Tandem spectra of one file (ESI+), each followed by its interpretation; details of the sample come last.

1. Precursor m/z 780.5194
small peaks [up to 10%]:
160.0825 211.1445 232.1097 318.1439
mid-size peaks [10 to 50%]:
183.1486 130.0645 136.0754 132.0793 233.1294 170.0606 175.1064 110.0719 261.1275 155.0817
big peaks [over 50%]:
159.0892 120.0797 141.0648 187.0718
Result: Small ions: 130.0645 C9H8N+. Often a marker: 130.0645 (indole methylene); isomers are possible. Formula: undetermined. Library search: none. Observed at 231 s.

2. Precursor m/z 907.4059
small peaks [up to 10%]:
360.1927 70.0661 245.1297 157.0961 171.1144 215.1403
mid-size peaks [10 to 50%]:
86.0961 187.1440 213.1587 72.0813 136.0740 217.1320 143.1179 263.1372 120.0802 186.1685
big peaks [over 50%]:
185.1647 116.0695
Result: Small ions: 143.1179 C7H15N2O+, 120.0802 C8H10N+, 116.0695 C5H10NO2+, 86.0961 C5H12N+, 72.0813 C4H10N+, 70.0661 C4H8N+. Often a marker: 86.0961 (leucine or isoleucine immonium); isomers are possible. Formula: undetermined. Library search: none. Observed at 286 s.

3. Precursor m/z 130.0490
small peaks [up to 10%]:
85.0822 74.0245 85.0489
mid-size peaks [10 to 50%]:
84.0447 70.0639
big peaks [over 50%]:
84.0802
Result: Tentative composition C5H8NO3+. Some main peaks are unassigned, so the spectrum may be mixed. Observed at 16 s.

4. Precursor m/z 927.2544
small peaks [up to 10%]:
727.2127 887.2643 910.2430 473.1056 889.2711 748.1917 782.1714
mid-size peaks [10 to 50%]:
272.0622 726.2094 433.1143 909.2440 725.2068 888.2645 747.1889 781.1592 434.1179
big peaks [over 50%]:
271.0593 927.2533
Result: C42H48NaO22+; most likely C42H48O22 as [M+Na]+. No structure assigned. Another ion of the same compound would help confirm this. Observed at 198 s.
Fragment ions: 271.0593: C15H11O5+; 781.1592: C35H34NaO19+; 909.2440: C42H46NaO21+; 927.2533: C42H48NaO22+ (precursor)

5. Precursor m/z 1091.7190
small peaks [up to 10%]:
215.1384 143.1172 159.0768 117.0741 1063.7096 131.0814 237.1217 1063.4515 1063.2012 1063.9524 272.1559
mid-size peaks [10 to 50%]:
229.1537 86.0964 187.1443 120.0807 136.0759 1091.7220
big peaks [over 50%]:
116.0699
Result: Small ions: 136.0759 C8H10NO+, 120.0807 C8H10N+, 116.0699 C5H10NO2+, 86.0964 C5H12N+. Often a marker: 136.0759 (tyrosine immonium), 120.0807 (phenylalanine immonium), 86.0964 (leucine or isoleucine immonium); isomers are possible. Formula: undetermined. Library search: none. Observed at 286 s.

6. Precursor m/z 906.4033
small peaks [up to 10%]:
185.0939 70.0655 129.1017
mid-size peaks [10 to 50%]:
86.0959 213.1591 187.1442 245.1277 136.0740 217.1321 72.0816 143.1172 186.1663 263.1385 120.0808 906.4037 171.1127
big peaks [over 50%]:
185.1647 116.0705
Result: Small ions: 120.0808 C8H10N+, 116.0705 C5H10NO2+, 86.0959 C5H12N+, 72.0816 C4H10N+, 70.0655 C4H8N+. Often a marker: 86.0959 (leucine or isoleucine immonium); isomers are possible. Formula: undetermined. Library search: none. Observed at 284 s.

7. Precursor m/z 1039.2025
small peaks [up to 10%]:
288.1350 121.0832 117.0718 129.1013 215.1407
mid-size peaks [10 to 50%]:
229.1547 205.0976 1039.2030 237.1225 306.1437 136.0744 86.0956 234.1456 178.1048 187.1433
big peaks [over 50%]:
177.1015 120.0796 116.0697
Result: Small ions: 116.0697 C5H10NO2+, 86.0956 C5H12N+. Often a marker: 86.0956 (leucine or isoleucine immonium); isomers are possible. Formula: undetermined. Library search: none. Observed at 287 s.

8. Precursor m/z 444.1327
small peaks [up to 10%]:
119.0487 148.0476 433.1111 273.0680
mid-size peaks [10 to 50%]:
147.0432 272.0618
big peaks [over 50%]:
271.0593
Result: Formula: undetermined. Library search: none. Observed at 198 s.

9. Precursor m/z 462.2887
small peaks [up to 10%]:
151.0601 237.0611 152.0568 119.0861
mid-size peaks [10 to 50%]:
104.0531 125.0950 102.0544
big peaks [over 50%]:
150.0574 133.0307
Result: Tentative composition C23H44NO6S+. Observed at 228 s.
Fragment ions: 102.0544: C4H8NO2+; 104.0531: C4H10NS+; 119.0861: C9H11+; 125.0950: C8H13O+; 133.0307: C5H9O2S+; 150.0574: C5H12NO2S+

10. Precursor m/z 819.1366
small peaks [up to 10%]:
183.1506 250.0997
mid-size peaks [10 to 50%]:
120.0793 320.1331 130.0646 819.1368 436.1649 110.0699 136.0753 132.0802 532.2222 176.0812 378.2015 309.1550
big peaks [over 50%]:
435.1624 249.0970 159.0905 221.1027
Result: Small ions: 159.0905 C10H11N2+, 132.0802 C9H10N+, 130.0646 C9H8N+. Often a marker: 159.0905 (tryptophan immonium), 130.0646 (indole methylene); isomers are possible. Formula: undetermined. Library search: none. Observed at 234 s.

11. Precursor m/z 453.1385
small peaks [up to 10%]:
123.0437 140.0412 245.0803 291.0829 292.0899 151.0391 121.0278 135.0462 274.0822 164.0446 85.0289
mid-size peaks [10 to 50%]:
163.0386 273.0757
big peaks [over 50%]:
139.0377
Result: Tentatively Catechin 7-O-glucopyranoside, OCC1OC(Oc2cc(O)c3c(c2)OC(c2ccc(O)c(O)c2)C(O)C3)C(O)C(O)C1O or a related isomer (C21H24O11, [M+H]+). Likely class: Flavonoids. Observed at 131 s.
Chance of each structure for C21H24O11 [M+H]+: 26% Catechin-5-O-glucoside, OCC1OC(Oc2cc(O)cc3c2CC(O)C(c2ccc(O)c(O)c2)O3)C(O)C(O)C1O; 13% Catechin 7-O-glucopyranoside, OCC1OC(Oc2cc(O)c3c(c2)OC(c2ccc(O)c(O)c2)C(O)C3)C(O)C(O)C1O; 6% Catechin 3'-glucoside, OCC1OC(Oc2cc(C3Oc4cc(O)cc(O)c4CC3O)ccc2O)C(O)C(O)C1O; 5% Catechin 4'-O-glucopyranoside, OCC1OC(Oc2ccc(C3Oc4cc(O)cc(O)c4CC3O)cc2O)C(O)C(O)C1O; 5% OCC1OC(CO)(OC2Cc3c(O)cc(O)cc3OC2c2ccc(O)c(O)c2)C(O)C1O; 45% none of these
Fragment ions: 123.0437: C7H7O2+; 139.0377: C7H7O3+; 163.0386: C9H7O3+; 245.0803: C14H13O4+; 273.0757: C15H13O5+

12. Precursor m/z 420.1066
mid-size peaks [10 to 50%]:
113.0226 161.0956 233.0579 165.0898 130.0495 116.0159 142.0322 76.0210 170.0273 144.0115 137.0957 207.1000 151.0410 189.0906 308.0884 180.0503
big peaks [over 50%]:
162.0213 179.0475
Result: C15H22N3O9S+; most likely C15H21N3O9S as [M+H]+. No structure assigned. Likely class: Carboxylic acids and derivatives. Observed at 189 s.
Fragment ions: 76.0210: C2H6NS+; 113.0226: C5H5O3+; 116.0159: C4H6NOS+; 130.0495: C5H8NO3+; 137.0957: C9H13O+; 142.0322: C6H8NOS+; 144.0115: C5H6NO2S+; 151.0410: C5H11O3S+; 161.0956: C11H13O+; 162.0213: C5H8NO3S+; 165.0898: C10H13O2+; 189.0906: C12H13O2+; 207.1000: C12H15O3+; 233.0579: C8H13N2O4S+

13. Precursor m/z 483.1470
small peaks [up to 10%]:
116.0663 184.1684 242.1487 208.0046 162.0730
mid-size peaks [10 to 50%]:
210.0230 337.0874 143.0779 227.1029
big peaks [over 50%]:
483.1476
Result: Ion formula C20H28NaO12+; adduct and structure open. Another ion of the same compound would help confirm this. Observed at 73 s.

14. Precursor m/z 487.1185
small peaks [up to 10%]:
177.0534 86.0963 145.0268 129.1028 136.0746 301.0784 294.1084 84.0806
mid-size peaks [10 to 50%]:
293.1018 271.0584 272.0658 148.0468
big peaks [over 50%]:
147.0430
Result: Small ions: 129.1028 C6H13N2O+, 86.0963 C5H12N+, 84.0806 C5H10N+. Tentative formulas, best first: C19H23N2O13+ 0.34. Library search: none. Observed at 200 s.

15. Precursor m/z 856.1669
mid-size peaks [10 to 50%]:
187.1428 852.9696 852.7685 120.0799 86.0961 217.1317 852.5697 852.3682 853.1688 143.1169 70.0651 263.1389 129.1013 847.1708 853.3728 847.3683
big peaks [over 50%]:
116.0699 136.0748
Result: Small ions: 120.0799 C8H10N+, 116.0699 C5H10NO2+, 86.0961 C5H12N+, 70.0651 C4H8N+. Often a marker: 120.0799 (phenylalanine immonium), 86.0961 (leucine or isoleucine immonium), 70.0651 (proline immonium); isomers are possible. Formula: undetermined. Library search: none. Observed at 265 s.

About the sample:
Organism: Solanum tuberosum
MS platform: maXis
Preparation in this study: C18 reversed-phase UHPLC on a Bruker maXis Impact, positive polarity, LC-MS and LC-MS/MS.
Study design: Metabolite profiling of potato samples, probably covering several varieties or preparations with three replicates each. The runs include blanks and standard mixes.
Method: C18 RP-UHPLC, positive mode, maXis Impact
Study: Food potato 2018
